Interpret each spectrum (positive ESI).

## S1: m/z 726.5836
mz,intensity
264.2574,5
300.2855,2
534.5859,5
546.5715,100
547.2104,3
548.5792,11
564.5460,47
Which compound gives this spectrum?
Ion formula C42H80NO8+; adduct and structure open. Likely class: Sphingolipids. This scan alone may not settle the call. Elutes at 2793 s.

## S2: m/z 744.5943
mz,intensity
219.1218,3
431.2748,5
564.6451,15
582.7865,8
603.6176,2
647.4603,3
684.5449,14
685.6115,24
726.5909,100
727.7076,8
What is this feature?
Tentative composition C42H82NO9+. This scan alone may not settle the call. Elutes at 2796 s.

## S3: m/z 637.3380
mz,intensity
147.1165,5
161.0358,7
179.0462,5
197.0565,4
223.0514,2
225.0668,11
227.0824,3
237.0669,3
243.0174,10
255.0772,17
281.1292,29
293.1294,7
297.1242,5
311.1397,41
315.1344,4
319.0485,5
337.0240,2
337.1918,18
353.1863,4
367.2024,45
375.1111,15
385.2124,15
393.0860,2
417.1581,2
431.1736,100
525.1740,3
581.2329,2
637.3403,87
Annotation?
Candidate ion formulas, none certain: C34H55O7P2+ 0.77. Top candidate: [M+H]+ of C34H54O7P2. Under C34H55O7P2+: fragments: 431.1736 C20H33O6P2+, 375.1111 C16H25O6P2+, 367.2024 C20H32O4P+, 353.1863 C19H30O4P+, 337.1918 C19H30O3P+, 319.0485 C12H17O6P2+, 311.1397 C16H24O4P+, 297.1242 C15H22O4P+, 293.1294 C16H22O3P+, 281.1292 C15H22O3P+, 255.0772 C12H16O4P+, 243.0174 C6H13O6P2+, 225.0668 C11H14O3P+, 179.0462 C6H12O4P+, 161.0358 C6H10O3P+, 147.1165 C11H15+. Elutes at 2799 s.

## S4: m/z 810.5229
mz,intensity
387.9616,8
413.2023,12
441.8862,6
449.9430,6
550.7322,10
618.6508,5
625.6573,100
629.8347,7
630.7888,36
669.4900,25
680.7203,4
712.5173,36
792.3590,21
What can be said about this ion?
Ion formula C44H77NO10P+; adduct and structure open. This scan alone may not settle the call. Some main peaks are unassigned, so the spectrum may be mixed. Elutes at 2803 s.

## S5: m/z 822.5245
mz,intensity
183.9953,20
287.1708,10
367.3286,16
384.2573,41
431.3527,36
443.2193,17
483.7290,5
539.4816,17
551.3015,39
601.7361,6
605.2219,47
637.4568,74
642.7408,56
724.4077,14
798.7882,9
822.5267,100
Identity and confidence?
Ion formula C45H77NO10P+; adduct and structure open. This scan alone may not settle the call. Elutes at 2826 s.

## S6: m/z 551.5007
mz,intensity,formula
93.0699,2,
95.0854,100,C7H11+
97.1010,25,C7H13+
109.1010,65,C8H13+
111.1167,7,C8H15+
123.1165,30,C9H15+
125.1326,2,
137.1321,12,C10H17+
151.1479,4,C11H19+
165.1633,3,
221.2256,3,
239.2362,10,C16H31O+
284.2947,6,
551.5034,13,precursor
What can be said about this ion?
Ion formula C35H67O4+; adduct and structure open. Elutes at 2851 s.

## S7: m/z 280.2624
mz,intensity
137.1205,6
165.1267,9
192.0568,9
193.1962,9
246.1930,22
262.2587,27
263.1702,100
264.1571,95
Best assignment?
Ion formula C18H34NO+; adduct and structure open. This scan alone may not settle the call. Some main peaks are unassigned, so the spectrum may be mixed. Elutes at 2856 s.

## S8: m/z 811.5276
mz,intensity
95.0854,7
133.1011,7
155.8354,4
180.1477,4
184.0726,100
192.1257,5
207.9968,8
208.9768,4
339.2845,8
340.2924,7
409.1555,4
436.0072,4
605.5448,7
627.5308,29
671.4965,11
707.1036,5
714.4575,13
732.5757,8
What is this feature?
Tentative composition C44H77NO10P+. What was isolated is the M+1 isotope of that ion. Elutes at 2865 s.

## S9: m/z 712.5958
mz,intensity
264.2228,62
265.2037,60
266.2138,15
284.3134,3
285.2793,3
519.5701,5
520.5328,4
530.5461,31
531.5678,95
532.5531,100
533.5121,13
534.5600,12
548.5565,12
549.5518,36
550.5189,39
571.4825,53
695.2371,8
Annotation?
Tentative composition C42H80NO7+. What was isolated is the M+2 isotope of that ion. Elutes at 2874 s.

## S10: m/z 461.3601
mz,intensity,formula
99.1166,2,
149.0229,100,C8H5O3+
167.0323,2,
208.0689,5,
355.1607,2,
378.2739,10,C23H38O4+•
444.3210,10,
What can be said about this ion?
Likely formula C29H48O4 ([M+H]+, ion C29H49O4+). Elutes at 2876 s.
Ranked candidates for C29H48O4 [M+H]+: 1-O-decyl 2-O-undecyl benzene-1,2-dicarboxylate, CCCCCCCCCCCOC(=O)c1ccccc1C(=O)OCCCCCCCCCC (16%); CCCCCCCCCCCCCCOC(=O)c1ccccc1C(=O)OC(C(C)C)C(C)C (11%); 2-O-heptan-2-yl 1-O-tetradecyl benzene-1,2-dicarboxylate, CCCCCCCCCCCCCCOC(=O)c1ccccc1C(=O)OC(C)CCCCC (9%); CCCCCCCCCCCCCCOC(=O)c1ccccc1C(=O)OC(C)CCC(C)C (5%); 1-O-octyl 2-O-tridecyl benzene-1,2-dicarboxylate, CCCCCCCCCCCCCOC(=O)c1ccccc1C(=O)OCCCCCCCC (4%); none of these (55%)

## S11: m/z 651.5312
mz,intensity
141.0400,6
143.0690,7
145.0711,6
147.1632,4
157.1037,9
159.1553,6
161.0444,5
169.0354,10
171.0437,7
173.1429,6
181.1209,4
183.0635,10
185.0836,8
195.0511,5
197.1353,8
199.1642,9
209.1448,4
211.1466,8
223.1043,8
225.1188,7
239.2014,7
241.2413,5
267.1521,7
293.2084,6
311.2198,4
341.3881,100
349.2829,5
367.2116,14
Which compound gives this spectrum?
Ion formula C43H71O4+; adduct and structure open. This scan alone may not settle the call. Some main peaks are unassigned, so the spectrum may be mixed. Elutes at 2888 s.

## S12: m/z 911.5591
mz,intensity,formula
311.2258,2,
341.3207,5,C25H41+
342.2594,2,
367.2087,6,
368.2207,4,
651.5518,16,C40H75O6+
652.5338,57,
669.6440,2,
670.5829,3,
713.4277,5,
727.5837,100,C46H79O6+ (loss of C3H5O7P)
728.3759,2,
811.4399,4,
814.7521,4,
894.6946,4,
Annotation?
Probably PI 40:6, C49H83O13P, as [M+H]+. This scan alone may not settle the call. Elutes at 2891 s.

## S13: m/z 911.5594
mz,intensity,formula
95.0853,20,C7H11+
109.1009,16,C8H13+
131.0851,17,C10H11+
143.0846,14,C11H11+
145.1008,17,C11H13+
155.0849,10,C12H11+
157.1004,14,C12H13+
159.1168,13,C12H15+
169.1012,19,C13H13+
171.1161,17,C13H15+
183.1169,17,C14H15+
185.1317,21,C14H17+
195.1176,10,
197.1321,17,C15H17+
199.1485,15,C15H19+
211.1488,13,
213.1640,16,C16H21+
225.1633,12,C17H21+
227.1788,15,C17H23+
269.2250,32,C20H29+
283.2416,19,C21H31+
293.2253,38,C22H29+
311.2361,76,C22H31O+
341.3037,100,C21H41O3+
367.2617,81,C25H35O2+
385.2704,15,C18H42O6P+
395.3124,12,
651.5306,19,
What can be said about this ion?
Likely formula C49H83O13P ([M+H]+, ion C49H84O13P+). Elutes at 2894 s.

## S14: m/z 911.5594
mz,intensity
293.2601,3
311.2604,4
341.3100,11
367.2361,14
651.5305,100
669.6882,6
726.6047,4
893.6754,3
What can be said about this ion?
Probably PI 40:6, C49H83O13P, as [M+H]+. Elutes at 2894 s.

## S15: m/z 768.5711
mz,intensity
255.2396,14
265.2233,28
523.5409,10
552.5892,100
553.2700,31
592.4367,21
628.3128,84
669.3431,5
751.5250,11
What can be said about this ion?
Tentative composition C40H83NO10P+. Some main peaks are unassigned, so the spectrum may be mixed. Elutes at 2899 s.

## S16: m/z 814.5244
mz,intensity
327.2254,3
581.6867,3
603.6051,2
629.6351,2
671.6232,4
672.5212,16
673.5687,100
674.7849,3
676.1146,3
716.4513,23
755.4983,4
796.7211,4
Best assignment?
Tentative composition C47H75NO8P+. What was isolated is the M+2 isotope of that ion. Elutes at 2907 s.

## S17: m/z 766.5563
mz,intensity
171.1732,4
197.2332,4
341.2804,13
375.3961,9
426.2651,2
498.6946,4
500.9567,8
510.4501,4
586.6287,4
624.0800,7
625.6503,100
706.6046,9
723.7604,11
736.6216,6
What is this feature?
Tentative composition C40H81NO10P+. This scan alone may not settle the call. Some main peaks are unassigned, so the spectrum may be mixed. Elutes at 2908 s.

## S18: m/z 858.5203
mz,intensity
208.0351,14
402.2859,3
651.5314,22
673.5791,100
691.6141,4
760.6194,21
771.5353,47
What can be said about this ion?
Ion formula C46H78NNaO10P+; adduct and structure open. This scan alone may not settle the call. Elutes at 2915 s.

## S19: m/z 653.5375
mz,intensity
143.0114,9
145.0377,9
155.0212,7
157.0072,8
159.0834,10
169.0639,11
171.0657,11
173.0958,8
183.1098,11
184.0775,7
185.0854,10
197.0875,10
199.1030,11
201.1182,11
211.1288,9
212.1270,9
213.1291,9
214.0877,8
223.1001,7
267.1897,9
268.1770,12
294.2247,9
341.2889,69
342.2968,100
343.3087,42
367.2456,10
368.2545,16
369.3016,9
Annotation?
Tentative composition C43H71O4+. What was isolated is the M+2 isotope of that ion. Elutes at 2916 s.

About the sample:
Source: Mus musculus
Acquired on: LTQ Orbitrap Velos
Sample: strain: C57BL/6J; method: LC-MS/MS lipidomics, positive mode, C18 150 mm; material: brain cortex; time: 2 days; treatment: mock (PBS); extract: MPLEx chloroform/methanol, lipid phase
Data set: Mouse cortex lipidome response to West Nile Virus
Tags: omics, lipidomics, WNV
